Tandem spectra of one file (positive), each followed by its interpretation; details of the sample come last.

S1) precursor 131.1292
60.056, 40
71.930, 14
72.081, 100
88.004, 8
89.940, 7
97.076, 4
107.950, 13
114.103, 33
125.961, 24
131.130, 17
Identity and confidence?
Tentatively Agmatine, N=C(N)NCCCCN (C5H14N4, [M+H]+). This spectrum alone may not be enough to confirm it. Estimated probability 0.66. Retention 175 s.
Candidates for C5H14N4 [M+H]+, with the chance of each: 66% Agmatine, N=C(N)NCCCCN | 34% other
Fragment ions: 72.081 C4H10N+ (loss of CH5N3) | 114.103 C5H12N3+ (loss of NH3) | 131.130 C5H15N4+ (precursor)

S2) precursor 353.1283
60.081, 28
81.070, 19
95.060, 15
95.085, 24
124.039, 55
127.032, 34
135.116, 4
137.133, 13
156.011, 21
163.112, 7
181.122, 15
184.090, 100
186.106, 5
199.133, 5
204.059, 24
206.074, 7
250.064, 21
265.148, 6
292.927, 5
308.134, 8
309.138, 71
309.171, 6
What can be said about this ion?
Tentative formulas, best first: C15H21N4O4S+, score 0.13. Precursor loses CO2 to 309.138. Small ions: 163.112 C11H15O+, 137.133 C10H17+, 124.039 C6H6NO2+, 95.085 C7H11+, 95.060 C5H7N2+, 81.070 C6H9+, 60.081 C3H10N+. Retention 175 s.

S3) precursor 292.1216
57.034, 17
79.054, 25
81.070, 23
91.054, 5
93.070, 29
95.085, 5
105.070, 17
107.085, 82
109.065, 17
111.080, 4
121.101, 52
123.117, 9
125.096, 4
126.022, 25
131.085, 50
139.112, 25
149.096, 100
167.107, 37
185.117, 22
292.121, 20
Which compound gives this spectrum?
Tentatively the lipid FA 10:2;O amide of taurine (C12H21NO5S, [M+H]+). Estimated probability 0.52. Retention 134 s.
Fragment ions: 57.034 C3H5O+ | 79.054 C6H7+ | 81.070 C6H9+ | 91.054 C7H7+ | 93.070 C7H9+ (loss of C5H13NO5S) | 95.085 C7H11+ (loss of C5H11NO5S) | 105.070 C8H9+ (loss of C4H13NO5S) | 107.085 C8H11+ (loss of C4H11NO5S) | 109.065 C7H9O+ (loss of C5H13NO4S) | 111.080 C7H11O+ (loss of C5H11NO4S) | 121.101 C9H13+ (loss of C3H9NO5S) | 123.117 C9H15+ (loss of C3H7NO5S) | 125.096 C8H13O+ (loss of C4H9NO4S) | 126.022 C2H8NO3S+ (loss of C10H14O2) | 131.085 C10H11+ (loss of C2H11NO5S) | 139.112 C9H15O+ (loss of C3H7NO4S) | 149.096 C10H13O+ (loss of C2H9NO4S) | 167.107 C10H15O2+ (loss of C2H7NO3S) | 185.117 C10H17O3+ (loss of C2H5NO2S) | 292.121 C12H22NO5S+ (precursor)

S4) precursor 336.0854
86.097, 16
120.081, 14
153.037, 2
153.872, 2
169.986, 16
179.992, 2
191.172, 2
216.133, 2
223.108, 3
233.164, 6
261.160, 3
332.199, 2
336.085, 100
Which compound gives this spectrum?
Best ion formula, uncertain: C15H15KN5O2+. This ion alone may not settle the call. Retention 134 s.

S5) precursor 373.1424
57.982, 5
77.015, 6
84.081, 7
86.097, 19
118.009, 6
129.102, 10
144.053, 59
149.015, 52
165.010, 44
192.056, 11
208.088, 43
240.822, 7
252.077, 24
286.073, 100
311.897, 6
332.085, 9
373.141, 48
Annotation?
Tentative formulas, best first: C18H22N4O3P+, score 0.16; C16H25N2O6S+, score 0.14. Small ions: 129.102 C6H13N2O+, 86.097 C5H12N+, 84.081 C5H10N+. Possible markers: 86.097 (leucine or isoleucine immonium). Retention 163 s.

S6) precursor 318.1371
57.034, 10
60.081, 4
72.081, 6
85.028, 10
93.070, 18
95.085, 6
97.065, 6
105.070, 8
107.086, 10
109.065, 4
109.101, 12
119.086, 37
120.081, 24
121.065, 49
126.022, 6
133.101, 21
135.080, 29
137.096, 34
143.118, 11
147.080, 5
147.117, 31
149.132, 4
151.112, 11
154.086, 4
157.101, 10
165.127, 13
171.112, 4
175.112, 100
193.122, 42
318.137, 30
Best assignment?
Best ion formula, uncertain: C14H24NO5S+. Estimated probability 0.55. Retention 182 s.
Fragment ions: 57.034 C3H5O+ | 60.081 C3H10N+ | 72.081 C4H10N+ | 85.028 C4H5O2+ | 93.070 C7H9+ | 95.085 C7H11+ | 97.065 C6H9O+ | 105.070 C8H9+ | 107.086 C8H11+ | 109.065 C7H9O+ | 109.101 C8H13+ | 119.086 C9H11+ (loss of C5H13NO5S) | 120.081 C8H10N+ (loss of C6H14O5S) | 121.065 C8H9O+ (loss of C6H15NO4S) | 126.022 C2H8NO3S+ (loss of C12H16O2) | 133.101 C10H13+ (loss of C4H11NO5S) | 135.080 C9H11O+ (loss of C5H13NO4S) | 137.096 C9H13O+ (loss of C5H11NO4S) | 147.080 C10H11O+ (loss of C4H13NO4S) | 147.117 C11H15+ (loss of C3H9NO5S) | 149.132 C11H17+ (loss of C3H7NO5S) | 151.112 C10H15O+ (loss of C4H9NO4S) | 154.086 C8H12NO2+ (loss of C6H12O3S) | 157.101 C12H13+ (loss of C2H11NO5S) | 165.127 C11H17O+ (loss of C3H7NO4S) | 175.112 C12H15O+ (loss of C2H9NO4S) | 193.122 C12H17O2+ (loss of C2H7NO3S) | 318.137 C14H24NO5S+ (precursor)

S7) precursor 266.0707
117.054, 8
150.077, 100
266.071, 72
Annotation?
Best ion formula, uncertain: C10H12N5O2S+. Estimated probability 0.54. Retention 43 s.
Fragment ions: 150.077 C6H8N5+ (loss of C4H4O2S) | 266.071 C10H12N5O2S+ (precursor)

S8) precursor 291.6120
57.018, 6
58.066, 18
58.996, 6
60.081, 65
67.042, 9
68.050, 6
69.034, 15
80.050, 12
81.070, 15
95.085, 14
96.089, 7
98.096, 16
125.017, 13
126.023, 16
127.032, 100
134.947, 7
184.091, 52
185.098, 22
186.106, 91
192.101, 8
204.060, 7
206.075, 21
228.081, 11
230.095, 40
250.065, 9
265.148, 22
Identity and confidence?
Small ions: 81.070 C6H9+, 80.050 C5H6N+, 69.034 C4H5O+, 60.081 C3H10N+, 58.066 C3H8N+. Retention 175 s.

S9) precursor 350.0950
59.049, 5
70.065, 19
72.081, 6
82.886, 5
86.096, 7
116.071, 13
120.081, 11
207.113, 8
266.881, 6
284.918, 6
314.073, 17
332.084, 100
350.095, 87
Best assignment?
Tentative formulas, best first: C20H17NO3P+, score 0.55; C21H17ClNO2+, score 0.29. If C20H17NO3P+: assigned ions: 120.081 C8H10N+, 70.065 C4H8N+. Precursor loses H2O to 332.084, 2 H2O to 314.073. Retention 155 s.

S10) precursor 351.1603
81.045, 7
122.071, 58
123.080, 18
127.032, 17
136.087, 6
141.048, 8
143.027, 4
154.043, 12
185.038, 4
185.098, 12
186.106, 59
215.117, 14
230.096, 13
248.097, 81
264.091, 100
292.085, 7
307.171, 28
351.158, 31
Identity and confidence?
Precursor loses CO2 to 307.171. Small ions: 136.087 C7H10N3+, 122.071 C6H8N3+, 81.045 C4H5N2+. Retention 172 s.

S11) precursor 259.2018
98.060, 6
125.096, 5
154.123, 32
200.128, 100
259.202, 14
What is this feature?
Best ion formula, uncertain: C13H27N2O3+. Likely class: Carboxylic acids and derivatives. Estimated probability 0.76. Retention 79 s.
Fragment ions: 98.060 C5H8NO+ (loss of C8H19NO2) | 125.096 C8H13O+ (loss of C5H14N2O2) | 154.123 C9H16NO+ (loss of C4H11NO2) | 200.128 C10H18NO3+ (loss of C3H9N) | 259.202 C13H27N2O3+ (precursor)

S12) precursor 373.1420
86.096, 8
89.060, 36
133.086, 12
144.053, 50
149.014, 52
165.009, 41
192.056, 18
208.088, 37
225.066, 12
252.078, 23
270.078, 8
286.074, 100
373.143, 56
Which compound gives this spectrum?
Tentative formulas, best first: C16H25N2O6S+, score 0.10. Small ions: 133.086 C6H13O3+, 89.060 C4H9O2+, 86.096 C5H12N+. Possible markers: 89.060 (polyethylene glycol unit). Retention 194 s.

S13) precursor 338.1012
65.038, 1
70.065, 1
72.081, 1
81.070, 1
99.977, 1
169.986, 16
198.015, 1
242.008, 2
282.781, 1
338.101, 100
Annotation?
Small ions: 81.070 C6H9+, 72.081 C4H10N+, 70.065 C4H8N+. Retention 154 s.

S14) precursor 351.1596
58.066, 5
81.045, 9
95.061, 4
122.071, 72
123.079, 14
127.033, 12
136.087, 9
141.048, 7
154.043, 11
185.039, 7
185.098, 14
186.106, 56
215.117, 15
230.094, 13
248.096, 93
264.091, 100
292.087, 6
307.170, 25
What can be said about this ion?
Tentative formulas, best first: C15H23N6O2S+, score 0.25. Precursor loses CO2 to 307.170. Small ions: 136.087 C7H10N3+, 122.071 C6H8N3+, 81.045 C4H5N2+, 58.066 C3H8N+. Retention 195 s.

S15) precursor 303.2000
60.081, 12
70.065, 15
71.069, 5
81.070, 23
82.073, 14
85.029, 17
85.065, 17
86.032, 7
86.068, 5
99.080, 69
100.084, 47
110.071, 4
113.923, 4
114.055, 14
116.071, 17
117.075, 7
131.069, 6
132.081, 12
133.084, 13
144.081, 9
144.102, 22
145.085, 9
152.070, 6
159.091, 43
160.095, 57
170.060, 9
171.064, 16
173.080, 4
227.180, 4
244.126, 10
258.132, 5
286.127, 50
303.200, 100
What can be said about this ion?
Precursor loses C3H9N to 244.126. Small ions: 99.080 C6H11O+, 85.065 C5H9O+, 85.029 C4H5O2+, 81.070 C6H9+, 70.065 C4H8N+, 60.081 C3H10N+. Possible markers: 85.029 (the acylcarnitine marker), 70.065 (proline immonium). Retention 154 s.

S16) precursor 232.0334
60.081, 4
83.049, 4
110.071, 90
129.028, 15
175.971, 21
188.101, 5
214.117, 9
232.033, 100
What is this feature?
Precursor loses C4H8 to 175.971. Retention 170 s.

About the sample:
Source given for the study: environmental samples
Mass spectrometer: Q Exactive
Preparation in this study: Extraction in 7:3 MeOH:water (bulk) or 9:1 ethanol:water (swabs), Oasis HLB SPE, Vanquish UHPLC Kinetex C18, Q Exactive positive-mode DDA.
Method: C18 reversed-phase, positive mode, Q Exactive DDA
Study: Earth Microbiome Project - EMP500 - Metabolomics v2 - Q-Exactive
